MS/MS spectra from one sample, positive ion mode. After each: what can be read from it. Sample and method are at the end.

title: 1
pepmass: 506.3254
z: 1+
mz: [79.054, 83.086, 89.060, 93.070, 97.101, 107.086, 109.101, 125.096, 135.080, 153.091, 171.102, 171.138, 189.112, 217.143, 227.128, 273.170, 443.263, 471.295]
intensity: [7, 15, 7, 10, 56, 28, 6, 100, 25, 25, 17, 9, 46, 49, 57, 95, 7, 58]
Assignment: Small ions: 171.138 C10H19O2+, 171.102 C9H15O3+, 135.080 C9H11O+, 125.096 C8H13O+, 107.086 C8H11+, 97.101 C7H13+, 93.070 C7H9+, 83.086 C6H11+. RT 6.1 min.

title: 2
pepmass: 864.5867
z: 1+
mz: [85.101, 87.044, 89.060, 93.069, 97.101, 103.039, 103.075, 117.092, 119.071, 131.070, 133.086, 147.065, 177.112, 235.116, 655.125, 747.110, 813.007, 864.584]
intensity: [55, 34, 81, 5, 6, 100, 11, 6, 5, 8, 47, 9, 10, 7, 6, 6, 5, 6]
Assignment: Small ions: 147.065 C6H11O4+, 133.086 C6H13O3+, 131.070 C6H11O3+, 103.075 C5H11O2+, 103.039 C4H7O3+, 89.060 C4H9O2+, 87.044 C4H7O2+, 85.101 C6H13+. Possible markers: 133.086 (polyethylene glycol unit), 89.060 (polyethylene glycol unit). RT 6.2 min.

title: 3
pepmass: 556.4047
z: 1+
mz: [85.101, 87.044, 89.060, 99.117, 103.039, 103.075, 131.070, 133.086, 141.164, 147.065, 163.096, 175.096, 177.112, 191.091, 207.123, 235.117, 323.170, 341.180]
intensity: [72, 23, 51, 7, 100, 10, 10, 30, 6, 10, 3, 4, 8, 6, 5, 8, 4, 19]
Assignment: Formula candidates: C27H58NO10+, score 0.46. Small ions: 147.065 C6H11O4+, 133.086 C6H13O3+, 131.070 C6H11O3+, 103.075 C5H11O2+, 103.039 C4H7O3+, 89.060 C4H9O2+, 87.044 C4H7O2+, 85.101 C6H13+. Possible markers: 133.086 (polyethylene glycol unit), 89.060 (polyethylene glycol unit). RT 6.2 min.

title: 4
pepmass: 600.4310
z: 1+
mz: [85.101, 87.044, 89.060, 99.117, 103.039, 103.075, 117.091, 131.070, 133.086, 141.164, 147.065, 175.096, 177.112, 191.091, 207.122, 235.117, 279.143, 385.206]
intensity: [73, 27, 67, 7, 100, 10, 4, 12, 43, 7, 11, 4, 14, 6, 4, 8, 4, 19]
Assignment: Assigned ions: 385.206 C16H33O10+, 133.086 C6H13O3+, 103.039 C4H7O3+, 89.060 C4H9O2+, 87.044 C4H7O2+, 85.101 C6H13+. Likely formula C29H58O11 ([M+NH4]+, ion C29H62NO11+). Confidence 0.79. RT 6.2 min.

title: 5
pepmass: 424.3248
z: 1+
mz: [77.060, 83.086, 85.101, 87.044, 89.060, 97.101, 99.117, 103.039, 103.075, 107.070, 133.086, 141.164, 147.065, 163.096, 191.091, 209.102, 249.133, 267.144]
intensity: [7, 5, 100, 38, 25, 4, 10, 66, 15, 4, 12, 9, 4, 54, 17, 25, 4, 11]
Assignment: Small ions: 163.096 C7H15O4+, 133.086 C6H13O3+, 103.075 C5H11O2+, 103.039 C4H7O3+, 99.117 C7H15+, 89.060 C4H9O2+, 87.044 C4H7O2+, 85.101 C6H13+. Possible markers: 89.060 (polyethylene glycol unit). RT 6.2 min.

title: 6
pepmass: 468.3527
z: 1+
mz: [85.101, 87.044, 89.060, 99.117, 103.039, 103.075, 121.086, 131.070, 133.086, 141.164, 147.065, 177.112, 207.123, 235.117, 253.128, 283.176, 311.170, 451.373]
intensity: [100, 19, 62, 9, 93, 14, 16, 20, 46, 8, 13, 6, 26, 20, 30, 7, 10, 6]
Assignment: Tentatively CCCCCCCCCCCOCCOCCOCCOCCOCCOCC(=O)O or a related isomer (C23H46O8, [M+NH4]+). This scan alone may not settle the call. Confidence 0.50. RT 6.2 min.
Possible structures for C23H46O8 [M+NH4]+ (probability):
  CCCCCCCCCCCOCCOCCOCCOCCOCCOCC(=O)O 0.50
  other 0.50

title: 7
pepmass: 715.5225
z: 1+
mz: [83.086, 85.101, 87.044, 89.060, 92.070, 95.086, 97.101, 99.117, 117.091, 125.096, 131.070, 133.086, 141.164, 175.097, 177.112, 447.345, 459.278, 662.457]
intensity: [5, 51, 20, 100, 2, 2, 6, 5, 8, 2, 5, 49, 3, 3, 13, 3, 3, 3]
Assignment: Peaks explained: 133.086 C6H13O3+, 89.060 C4H9O2+, 87.044 C4H7O2+, 85.101 C6H13+. Likely formula C36H74O13 ([M+H]+, ion C36H75O13+). Confidence 0.86. RT 6.5 min.
Possible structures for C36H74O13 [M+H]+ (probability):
  CCCCCCCCCCCCOCCOCCOCCOCCOCCOCCOCCOCCOCCOCCOCCOCCO 0.30
  other 0.70

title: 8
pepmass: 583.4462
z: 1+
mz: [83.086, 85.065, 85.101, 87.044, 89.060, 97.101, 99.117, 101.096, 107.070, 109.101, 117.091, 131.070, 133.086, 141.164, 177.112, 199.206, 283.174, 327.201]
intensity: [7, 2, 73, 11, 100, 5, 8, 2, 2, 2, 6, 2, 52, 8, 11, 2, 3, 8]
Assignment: Small ions: 141.164 C10H21+, 133.086 C6H13O3+, 117.091 C6H13O2+, 99.117 C7H15+, 89.060 C4H9O2+, 87.044 C4H7O2+, 85.101 C6H13+, 83.086 C6H11+. Possible markers: 133.086 (polyethylene glycol unit), 89.060 (polyethylene glycol unit). RT 6.5 min.

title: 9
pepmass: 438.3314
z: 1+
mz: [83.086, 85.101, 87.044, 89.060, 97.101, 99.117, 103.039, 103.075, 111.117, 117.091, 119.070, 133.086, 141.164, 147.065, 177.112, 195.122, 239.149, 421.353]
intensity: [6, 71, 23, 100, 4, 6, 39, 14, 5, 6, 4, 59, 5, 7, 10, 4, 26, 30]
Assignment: Small ions: 147.065 C6H11O4+, 133.086 C6H13O3+, 103.075 C5H11O2+, 103.039 C4H7O3+, 99.117 C7H15+, 89.060 C4H9O2+, 87.044 C4H7O2+, 85.101 C6H13+. Possible markers: 133.086 (polyethylene glycol unit), 89.060 (polyethylene glycol unit). RT 6.6 min.

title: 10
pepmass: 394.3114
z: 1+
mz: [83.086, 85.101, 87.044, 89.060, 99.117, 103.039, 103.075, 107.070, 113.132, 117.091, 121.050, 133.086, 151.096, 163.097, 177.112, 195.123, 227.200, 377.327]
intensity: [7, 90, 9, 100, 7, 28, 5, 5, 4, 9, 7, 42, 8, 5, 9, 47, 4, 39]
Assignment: Small ions: 133.086 C6H13O3+, 117.091 C6H13O2+, 103.039 C4H7O3+, 99.117 C7H15+, 89.060 C4H9O2+, 87.044 C4H7O2+, 85.101 C6H13+, 83.086 C6H11+. Possible markers: 133.086 (polyethylene glycol unit), 89.060 (polyethylene glycol unit). RT 6.6 min.

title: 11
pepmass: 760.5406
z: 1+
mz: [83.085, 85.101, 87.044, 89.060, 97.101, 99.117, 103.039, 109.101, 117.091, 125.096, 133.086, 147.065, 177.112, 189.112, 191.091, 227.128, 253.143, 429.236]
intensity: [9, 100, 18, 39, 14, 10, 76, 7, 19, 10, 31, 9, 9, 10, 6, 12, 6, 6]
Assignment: Small ions: 133.086 C6H13O3+, 125.096 C8H13O+, 117.091 C6H13O2+, 103.039 C4H7O3+, 97.101 C7H13+, 89.060 C4H9O2+, 87.044 C4H7O2+, 85.101 C6H13+. Possible markers: 133.086 (polyethylene glycol unit), 89.060 (polyethylene glycol unit). RT 6.8 min.

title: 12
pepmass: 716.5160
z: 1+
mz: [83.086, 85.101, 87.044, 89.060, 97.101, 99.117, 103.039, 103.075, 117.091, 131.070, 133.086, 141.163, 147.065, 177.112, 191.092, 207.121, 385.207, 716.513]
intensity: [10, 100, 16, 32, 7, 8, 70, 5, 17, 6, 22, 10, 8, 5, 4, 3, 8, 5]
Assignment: Likely formula C35H70O13 ([M+NH4]+, ion C35H74NO13+). Class: Carboxylic acids and derivatives. This scan alone may not settle the call. Confidence 0.89. RT 6.8 min.
Possible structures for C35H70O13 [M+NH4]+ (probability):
  CCCCCCCCCCCCCOCCOCCOCCOCCOCCOCCOCCOCCOCCOCCOCC(=O)O 0.19
  CCCCCCCCCOCCOCCOCCOCCOCCOCCOCCOCCOCCOCCOCC(=O)OC(C)(C)C (in silico) 0.04
  other 0.77

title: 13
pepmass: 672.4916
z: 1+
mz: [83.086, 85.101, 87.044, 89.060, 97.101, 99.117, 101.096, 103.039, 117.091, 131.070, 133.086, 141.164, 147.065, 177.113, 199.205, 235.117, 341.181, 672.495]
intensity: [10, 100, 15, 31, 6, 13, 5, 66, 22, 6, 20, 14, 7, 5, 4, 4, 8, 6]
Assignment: Tentative composition C33H70NO12+. This spectrum alone may not be enough to confirm it. Confidence 0.62. RT 6.8 min.

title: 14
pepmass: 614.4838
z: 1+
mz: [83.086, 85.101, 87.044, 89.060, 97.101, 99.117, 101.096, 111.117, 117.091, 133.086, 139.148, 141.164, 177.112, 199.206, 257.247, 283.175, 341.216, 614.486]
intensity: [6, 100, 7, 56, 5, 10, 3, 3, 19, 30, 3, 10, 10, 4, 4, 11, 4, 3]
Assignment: Fragment formulas: 283.175 C12H27O7+, 177.112 C8H17O4+, 133.086 C6H13O3+, 117.091 C6H13O2+, 89.060 C4H9O2+, 85.101 C6H13+. Likely formula C31H64O10 ([M+NH4]+, ion C31H68NO10+). Class: Organooxygen compounds. Confidence 0.95. RT 6.8 min.
Possible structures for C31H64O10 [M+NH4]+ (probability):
  CCCCCCCCCCOCCOCCOCCOCCOCCOCCOCCOCCOCCOC(C)C 0.18
  other 0.82

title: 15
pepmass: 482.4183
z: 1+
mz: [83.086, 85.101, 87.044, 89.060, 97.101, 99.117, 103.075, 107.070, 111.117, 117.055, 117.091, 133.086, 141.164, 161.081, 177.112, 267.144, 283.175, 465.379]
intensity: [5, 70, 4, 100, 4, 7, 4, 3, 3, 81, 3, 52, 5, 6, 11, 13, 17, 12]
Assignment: Small ions: 161.081 C7H13O4+, 133.086 C6H13O3+, 117.055 C5H9O3+, 99.117 C7H15+, 89.060 C4H9O2+, 85.101 C6H13+. Possible markers: 133.086 (polyethylene glycol unit), 89.060 (polyethylene glycol unit). RT 6.8 min.

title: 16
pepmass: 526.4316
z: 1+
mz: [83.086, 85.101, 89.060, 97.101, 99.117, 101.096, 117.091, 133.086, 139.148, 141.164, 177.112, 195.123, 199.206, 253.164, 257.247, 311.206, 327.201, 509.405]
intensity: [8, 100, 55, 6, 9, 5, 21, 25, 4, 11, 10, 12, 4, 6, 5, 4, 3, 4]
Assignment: Likely formula C27H56O8 ([M+NH4]+, ion C27H60NO8+). Class: Organooxygen compounds. This scan alone may not settle the call. Confidence 0.89. RT 6.8 min.
Possible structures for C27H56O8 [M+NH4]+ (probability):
  CCCCCCCCCCCCCOCCOCCOCCOCCOCCOCCOCCO 0.30
  CC(C)CCCCCCCCCCOCCOCCOCCOCCOCCOCCOCCO 0.13
  other 0.57

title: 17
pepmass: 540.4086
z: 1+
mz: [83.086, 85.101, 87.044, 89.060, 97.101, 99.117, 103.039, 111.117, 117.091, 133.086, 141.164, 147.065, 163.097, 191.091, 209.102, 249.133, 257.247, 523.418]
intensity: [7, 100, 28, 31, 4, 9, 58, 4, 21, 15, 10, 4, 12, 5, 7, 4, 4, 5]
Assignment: Likely formula C27H54O9 ([M+NH4]+, ion C27H58NO9+). This scan alone may not settle the call. Confidence 0.82. RT 6.8 min.
Possible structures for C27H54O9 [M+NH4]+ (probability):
  CCCCCCCCCCCC(=O)OCCOCCOCCOCCOCCOCCOCCOC 0.30
  CCCCCCCCCCCCCOCCOCCOCCOCCOCCOCCOCC(=O)O 0.03
  other 0.67

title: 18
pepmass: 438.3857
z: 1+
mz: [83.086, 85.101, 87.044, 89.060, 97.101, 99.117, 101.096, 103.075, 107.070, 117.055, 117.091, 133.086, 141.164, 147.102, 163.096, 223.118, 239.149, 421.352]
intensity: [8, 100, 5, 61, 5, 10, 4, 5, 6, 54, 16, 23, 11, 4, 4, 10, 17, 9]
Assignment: Small ions: 141.164 C10H21+, 133.086 C6H13O3+, 117.091 C6H13O2+, 117.055 C5H9O3+, 99.117 C7H15+, 89.060 C4H9O2+, 85.101 C6H13+, 83.086 C6H11+. Possible markers: 133.086 (polyethylene glycol unit), 89.060 (polyethylene glycol unit). RT 6.9 min.

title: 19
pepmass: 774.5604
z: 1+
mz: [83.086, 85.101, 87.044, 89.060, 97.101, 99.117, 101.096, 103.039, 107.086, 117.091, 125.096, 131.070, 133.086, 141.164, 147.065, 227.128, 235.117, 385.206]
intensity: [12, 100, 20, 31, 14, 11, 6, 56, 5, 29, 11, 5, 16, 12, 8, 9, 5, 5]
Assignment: Peaks explained: 103.039 C4H7O3+, 85.101 C6H13+. Likely formula C38H76O14 ([M+NH4]+, ion C38H80NO14+). Confidence 0.77. RT 7.0 min.
Possible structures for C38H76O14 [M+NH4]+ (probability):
  CCCCCCCCCCCCCCOCCOCCOCCOCCOCCOCCOCCOCCOCCOCCOCCOCC(=O)O 0.16
  CCCCCCCCCCCCOCCOCCOCCOCCOCCOCCOCCOCCOCCOCCOCCOCCC(=O)OC 0.05
  CCCCCCCCCCCCCCOC(=O)COCCOCCOCCOCCOCCOCCOCCOCCOCCOCCOCCO (in silico) 0.03
  other 0.76

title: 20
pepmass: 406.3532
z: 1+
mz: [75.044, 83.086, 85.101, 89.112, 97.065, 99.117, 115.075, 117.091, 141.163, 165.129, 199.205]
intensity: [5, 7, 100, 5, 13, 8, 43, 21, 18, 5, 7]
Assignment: Peaks explained: 141.163 C10H21+, 117.091 C6H13O2+, 115.075 C6H11O2+, 85.101 C6H13+. Likely formula C22H44O5 ([M+NH4]+, ion C22H48NO5+). Confidence 0.79. RT 7.5 min.

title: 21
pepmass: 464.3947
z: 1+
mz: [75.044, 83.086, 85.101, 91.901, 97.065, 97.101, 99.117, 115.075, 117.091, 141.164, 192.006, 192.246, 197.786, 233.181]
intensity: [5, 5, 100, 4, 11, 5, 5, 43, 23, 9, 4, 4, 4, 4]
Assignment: Formula candidates: C25H54NO6+, score 0.87. If C25H54NO6+: main product ions: 117.091 C6H13O2+, 115.075 C6H11O2+, 97.065 C6H9O+, 85.101 C6H13+. RT 7.7 min.

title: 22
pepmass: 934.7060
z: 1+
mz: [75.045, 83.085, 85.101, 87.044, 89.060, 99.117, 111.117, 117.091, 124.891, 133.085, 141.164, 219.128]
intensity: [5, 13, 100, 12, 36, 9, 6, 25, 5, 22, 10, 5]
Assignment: Main product ions: 89.060 C4H9O2+, 85.101 C6H13+. Tentative composition C47H100NO16+. Confidence 0.58. RT 7.7 min.
Possible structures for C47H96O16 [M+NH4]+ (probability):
  CCCCCCCCCCOCC(C)OCC(C)OCC(C)OCC(C)OCC(C)OCC(C)OCC(C)OCCOCCOCCOCCOCCOCCOCCOCCO (in silico) 0.15
  other 0.85

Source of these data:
Species named by the depositors: Homo sapiens
Instrument: Q Exactive
Study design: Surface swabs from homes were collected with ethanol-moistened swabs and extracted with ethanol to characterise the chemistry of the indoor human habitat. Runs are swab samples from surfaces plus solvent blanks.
Extract: ethanol
Material: surface swab
Setting: house
Study: Homechem LCMS data
